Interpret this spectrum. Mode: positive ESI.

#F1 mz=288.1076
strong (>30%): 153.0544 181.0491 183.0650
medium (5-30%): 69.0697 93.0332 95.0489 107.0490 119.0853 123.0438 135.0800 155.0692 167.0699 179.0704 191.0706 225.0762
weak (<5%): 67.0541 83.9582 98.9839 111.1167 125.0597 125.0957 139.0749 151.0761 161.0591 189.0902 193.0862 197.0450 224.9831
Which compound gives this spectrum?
Fragments: 183.0650 C9H11O4+, 181.0491 C9H9O4+, 153.0544 C8H9O3+. Tentative composition C12H18NO7+. It comes off at 8.2 min.

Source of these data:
Organisms in the study include: Bacteria, Fungi
Instrument: Q Exactive Plus
Preparation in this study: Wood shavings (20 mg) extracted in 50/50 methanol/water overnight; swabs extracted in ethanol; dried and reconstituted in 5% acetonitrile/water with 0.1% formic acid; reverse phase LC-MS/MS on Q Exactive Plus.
Method: reverse phase LC-MS/MS, Q Exactive Plus
Extract: 50% methanol soak
Material: wood shavings extract
Dataset: Chemical composition of material extractives influences microbial growth and dynamics on wetted wood materials
